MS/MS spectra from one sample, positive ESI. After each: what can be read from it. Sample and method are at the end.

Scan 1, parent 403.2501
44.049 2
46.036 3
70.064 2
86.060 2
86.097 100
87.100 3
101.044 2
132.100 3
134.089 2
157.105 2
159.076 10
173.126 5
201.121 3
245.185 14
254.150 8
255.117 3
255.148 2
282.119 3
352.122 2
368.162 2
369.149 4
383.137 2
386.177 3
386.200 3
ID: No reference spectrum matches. Formula: undetermined. Small ions: 159.076 C6H11N2O3+, 86.097 C5H12N+. Possible markers: 86.097 (leucine or isoleucine immonium).

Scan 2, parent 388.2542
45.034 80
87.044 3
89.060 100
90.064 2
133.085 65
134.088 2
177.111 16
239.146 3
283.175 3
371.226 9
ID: [M+NH4]+ of C16H34O9, probably Octaethylene glycol, OCCOCCOCCOCCOCCOCCOCCOCCO. Likely class: Organooxygen compounds.
Assigned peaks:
m/z 371.226 C16H35O9+ loss of NH3
m/z 177.111 C8H17O4+ (piece *CCOCCOCCOCCO)
m/z 133.085 C6H13O3+ (piece *CCOCCOCCO)
m/z 89.060 C4H9O2+ (piece *CCOCCO)
m/z 45.034 C2H5O+
Structure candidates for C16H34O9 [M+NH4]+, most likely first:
87% Octaethylene glycol, OCCOCCOCCOCCOCCOCCOCCOCCO
13% something else

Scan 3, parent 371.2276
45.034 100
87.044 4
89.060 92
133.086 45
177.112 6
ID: [M+H]+ of C16H34O9, probably Octaethylene glycol, OCCOCCOCCOCCOCCOCCOCCOCCO. Likely class: Organooxygen compounds.
Assigned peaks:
m/z 177.112 C8H17O4+ (piece *CCOCCOCCOCCO)
m/z 133.086 C6H13O3+ (piece *CCOCCOCCO)
m/z 89.060 C4H9O2+ (piece *CCOCCO)
m/z 45.034 C2H5O+
Structure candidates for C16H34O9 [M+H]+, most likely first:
85% Octaethylene glycol, OCCOCCOCCOCCOCCOCCOCCOCCO
15% something else

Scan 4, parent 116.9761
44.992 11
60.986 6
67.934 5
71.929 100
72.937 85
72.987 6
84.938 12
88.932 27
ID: Likely inorganic or metal-containing ion.

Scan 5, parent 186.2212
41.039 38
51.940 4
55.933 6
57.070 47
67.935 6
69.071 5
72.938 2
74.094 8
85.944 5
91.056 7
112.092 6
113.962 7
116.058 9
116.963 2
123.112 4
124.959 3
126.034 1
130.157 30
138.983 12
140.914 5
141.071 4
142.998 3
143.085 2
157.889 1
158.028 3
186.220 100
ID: The ion is C12H28N+.

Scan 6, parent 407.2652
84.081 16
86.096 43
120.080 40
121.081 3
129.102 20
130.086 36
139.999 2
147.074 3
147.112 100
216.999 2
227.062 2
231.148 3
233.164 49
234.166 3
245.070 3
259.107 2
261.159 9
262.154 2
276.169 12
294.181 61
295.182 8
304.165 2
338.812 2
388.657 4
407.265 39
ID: [M+H]+ of C21H34N4O4; a weak lead is leucylphenylalanyllysine, CC(C)CC(N)C(=O)NC(Cc1ccccc1)C(=O)NC(CCCCN)C(=O)O or something close to it. Likely class: Polypeptides.
Assigned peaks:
m/z 407.265 C21H35N4O4+ (precursor)
m/z 294.181 C15H24N3O3+ loss of C6H11NO
m/z 276.169 C15H22N3O2+ loss of C6H13NO2
m/z 261.159 C15H21N2O2+ loss of C6H14N2O2
m/z 233.164 C14H21N2O+ loss of C7H14N2O3
m/z 147.112 C6H15N2O2+
m/z 130.086 C6H12NO2+
m/z 129.102 C6H13N2O+
m/z 120.080 C8H10N+
m/z 86.096 C5H12N+
m/z 84.081 C5H10N+
Structure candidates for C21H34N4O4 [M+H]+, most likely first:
8% isoleucylphenylalanyllysine, CCC(C)C(N)C(=O)NC(Cc1ccccc1)C(=O)NC(CCCCN)C(=O)O
6% leucylphenylalanyllysine, CC(C)CC(N)C(=O)NC(Cc1ccccc1)C(=O)NC(CCCCN)C(=O)O
86% something else

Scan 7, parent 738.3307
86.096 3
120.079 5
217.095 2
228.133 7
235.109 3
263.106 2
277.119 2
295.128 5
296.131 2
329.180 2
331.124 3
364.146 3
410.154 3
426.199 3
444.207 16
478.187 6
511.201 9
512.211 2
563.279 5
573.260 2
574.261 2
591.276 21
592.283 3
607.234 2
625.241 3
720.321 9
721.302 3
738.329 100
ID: Ion C32H48N7O13+, likely [M+H]+ of C32H47N7O13; structure open.
Assigned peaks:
m/z 738.329 C32H48N7O13+ (precursor)
m/z 721.302 C32H45N6O13+ loss of NH3
m/z 720.321 C32H46N7O12+ loss of H2O
m/z 607.234 C26H35N6O11+ loss of C6H13NO2
m/z 511.201 C22H31N4O10+
m/z 478.187 C16H28N7O10+
m/z 364.146 C12H22N5O8+
m/z 295.128 C14H19N2O5+
m/z 277.119 C15H13N6+
m/z 263.106 C18H15O2+
m/z 235.109 C15H13N3+•
m/z 228.133 C10H18N3O3+
m/z 86.096 C5H12N+
Structure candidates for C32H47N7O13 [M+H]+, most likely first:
8% CCC(C)C(N)C(=O)NC(CC(N)=O)C(=O)NC(C(=O)NC(CC(=O)O)C(=O)NC(Cc1ccccc1)C(=O)NC(CCC(=O)O)C(=O)O)C(C)O (in silico)
4% CC(C)CC(N)C(=O)NC(CC(N)=O)C(=O)NC(C(=O)NC(CC(=O)O)C(=O)NC(Cc1ccccc1)C(=O)NC(CCC(=O)O)C(=O)O)C(C)O (in silico)
88% something else

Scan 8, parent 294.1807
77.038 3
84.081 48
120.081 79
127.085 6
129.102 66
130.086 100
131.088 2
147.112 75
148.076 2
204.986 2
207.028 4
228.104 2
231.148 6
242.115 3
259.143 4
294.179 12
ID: Likely phenylalanyllysine, NCCCCC(NC(=O)C(N)Cc1ccccc1)C(=O)O or a close isomer (C15H23N3O3, [M+H]+). Likely class: Carboxylic acids and derivatives.
Assigned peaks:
m/z 294.179 C15H24N3O3+ (precursor)
m/z 231.148 C14H19N2O+ loss of CH5NO2
m/z 147.112 C6H15N2O2+ loss of C9H9NO
m/z 130.086 C6H12NO2+ loss of C9H12N2O
m/z 129.102 C6H13N2O+ loss of C9H11NO2
m/z 120.081 C8H10N+ loss of C7H14N2O3
m/z 84.081 C5H10N+
Structure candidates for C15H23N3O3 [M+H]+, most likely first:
72% phenylalanyllysine, NCCCCC(NC(=O)C(N)Cc1ccccc1)C(=O)O
28% something else

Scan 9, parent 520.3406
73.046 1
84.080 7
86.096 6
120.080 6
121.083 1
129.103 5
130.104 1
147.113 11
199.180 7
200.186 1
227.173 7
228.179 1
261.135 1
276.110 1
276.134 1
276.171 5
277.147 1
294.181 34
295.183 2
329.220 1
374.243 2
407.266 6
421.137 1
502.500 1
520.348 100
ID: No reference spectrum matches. Formula: undetermined. Small ions: 147.113 C6H15N2O2+, 86.096 C5H12N+, 84.080 C5H10N+. Possible markers: 86.096 (leucine or isoleucine immonium), 84.080 (lysine or pipecolate immonium).

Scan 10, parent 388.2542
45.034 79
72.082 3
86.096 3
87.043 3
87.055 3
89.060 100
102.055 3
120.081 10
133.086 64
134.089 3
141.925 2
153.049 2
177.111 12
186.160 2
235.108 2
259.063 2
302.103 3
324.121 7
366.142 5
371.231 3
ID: [M+NH4]+ of C16H34O9, probably Octaethylene glycol, OCCOCCOCCOCCOCCOCCOCCOCCO. Likely class: Organooxygen compounds.
Assigned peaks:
m/z 177.111 C8H17O4+ (piece *CCOCCOCCOCCO)
m/z 133.086 C6H13O3+ (piece *CCOCCOCCO)
m/z 89.060 C4H9O2+ (piece *CCOCCO)
m/z 45.034 C2H5O+
Structure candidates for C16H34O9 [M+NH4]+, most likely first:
85% Octaethylene glycol, OCCOCCOCCOCCOCCOCCOCCOCCO
15% something else

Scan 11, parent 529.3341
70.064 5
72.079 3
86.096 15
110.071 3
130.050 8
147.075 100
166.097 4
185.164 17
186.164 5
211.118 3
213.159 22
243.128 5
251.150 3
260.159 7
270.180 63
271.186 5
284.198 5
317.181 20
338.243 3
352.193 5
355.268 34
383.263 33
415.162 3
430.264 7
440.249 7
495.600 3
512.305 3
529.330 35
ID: Ion C24H45N6O7+, likely [M+H]+ of C24H44N6O7; structure open. Likely class: Polypeptides.
Assigned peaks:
m/z 529.330 C24H45N6O7+ (precursor)
m/z 440.249 C20H34N5O6+ loss of C4H11NO
m/z 430.264 C19H36N5O6+ loss of C5H9NO
m/z 383.263 C19H35N4O4+ loss of C5H10N2O3
m/z 355.268 C18H35N4O3+ loss of C6H10N2O4
m/z 317.181 C13H25N4O5+
m/z 270.180 C13H24N3O3+
m/z 260.159 C11H22N3O4+
m/z 213.159 C11H21N2O2+
m/z 185.164 C10H21N2O+
m/z 147.075 C5H11N2O3+
m/z 130.050 C5H8NO3+
m/z 86.096 C5H12N+
m/z 70.064 C4H8N+

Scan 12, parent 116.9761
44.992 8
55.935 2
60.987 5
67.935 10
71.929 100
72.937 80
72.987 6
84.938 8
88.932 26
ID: Likely inorganic or metal-containing ion.

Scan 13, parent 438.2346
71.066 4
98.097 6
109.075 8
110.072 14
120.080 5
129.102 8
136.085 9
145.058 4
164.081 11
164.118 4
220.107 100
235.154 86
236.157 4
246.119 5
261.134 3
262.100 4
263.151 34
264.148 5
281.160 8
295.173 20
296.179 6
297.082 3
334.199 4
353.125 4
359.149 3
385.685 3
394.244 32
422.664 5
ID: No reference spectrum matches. Formula: undetermined. Losses from the precursor: CO2 to 394.244, C8H13NO5 to 235.154. Small ions: 129.102 C6H13N2O+, 98.097 C6H12N+.

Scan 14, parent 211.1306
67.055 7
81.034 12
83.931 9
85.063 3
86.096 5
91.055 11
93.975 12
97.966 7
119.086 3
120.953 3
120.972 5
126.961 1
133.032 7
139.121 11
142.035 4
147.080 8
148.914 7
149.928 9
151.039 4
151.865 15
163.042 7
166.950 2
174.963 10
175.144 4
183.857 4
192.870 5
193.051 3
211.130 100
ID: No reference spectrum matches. Formula: undetermined. Small ions: 86.096 C5H12N+. Possible markers: 86.096 (leucine or isoleucine immonium).

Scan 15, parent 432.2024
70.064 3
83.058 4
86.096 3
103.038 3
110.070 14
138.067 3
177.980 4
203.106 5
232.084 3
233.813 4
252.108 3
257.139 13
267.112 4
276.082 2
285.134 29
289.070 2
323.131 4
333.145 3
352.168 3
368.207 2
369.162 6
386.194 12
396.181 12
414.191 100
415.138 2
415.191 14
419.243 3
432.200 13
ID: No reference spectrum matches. Formula: undetermined. Losses from the precursor: H2O to 414.191, 2 H2O to 396.181. Small ions: 110.070 C5H8N3+.

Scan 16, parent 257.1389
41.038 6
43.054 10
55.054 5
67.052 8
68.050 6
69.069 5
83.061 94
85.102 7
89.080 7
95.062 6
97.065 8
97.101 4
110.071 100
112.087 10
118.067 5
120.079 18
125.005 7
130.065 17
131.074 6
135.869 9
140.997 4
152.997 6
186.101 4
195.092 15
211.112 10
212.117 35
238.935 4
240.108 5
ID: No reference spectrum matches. Candidate ion formulas, none certain: C14H17N4O+ 0.08. Losses from the precursor: CH3NO to 212.117. Small ions: 130.065 C9H8N+, 112.087 C5H10N3+, 110.071 C5H8N3+, 83.061 C4H7N2+, 68.050 C4H6N+, 55.054 C4H7+, 43.054 C3H7+, 41.038 C3H5+. Possible markers: 130.065 (indole methylene), 110.071 (histidine immonium).

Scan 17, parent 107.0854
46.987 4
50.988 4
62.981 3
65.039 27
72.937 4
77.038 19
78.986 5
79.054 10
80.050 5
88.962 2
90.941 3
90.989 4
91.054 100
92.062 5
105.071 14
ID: Ion formula probably C8H11+. This spectrum alone may not be enough to confirm it.
Assigned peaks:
m/z 91.054 C7H7+ loss of CH4
m/z 79.054 C6H7+ loss of C2H4
m/z 77.038 C6H5+ loss of C2H6
m/z 65.039 C5H5+ loss of C3H6

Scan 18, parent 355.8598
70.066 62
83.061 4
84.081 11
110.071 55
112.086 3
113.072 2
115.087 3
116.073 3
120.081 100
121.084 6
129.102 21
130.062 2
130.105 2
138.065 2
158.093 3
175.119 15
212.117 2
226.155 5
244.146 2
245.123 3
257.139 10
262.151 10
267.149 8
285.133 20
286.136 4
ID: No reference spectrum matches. Formula: undetermined. Small ions: 129.102 C6H13N2O+, 120.081 C8H10N+, 84.081 C5H10N+, 70.066 C4H8N+. Possible markers: 120.081 (phenylalanine immonium), 70.066 (proline immonium).

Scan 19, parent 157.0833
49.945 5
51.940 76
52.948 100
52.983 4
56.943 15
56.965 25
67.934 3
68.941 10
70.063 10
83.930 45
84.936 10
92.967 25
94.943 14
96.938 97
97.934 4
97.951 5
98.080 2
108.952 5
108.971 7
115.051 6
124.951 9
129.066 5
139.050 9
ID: Likely inorganic or metal-containing ion.

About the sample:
Organism or sample type: Homo sapiens
Mass spectrometer: 6545 Q-TOF LC/MS
Study design: The study tests how chromatographic conditions affect compound identification in untargeted metabolomics of human samples. HILIC and reversed-phase LC were compared while varying injection volume, sample dilution, gradient length and iterative acquisition.
Study: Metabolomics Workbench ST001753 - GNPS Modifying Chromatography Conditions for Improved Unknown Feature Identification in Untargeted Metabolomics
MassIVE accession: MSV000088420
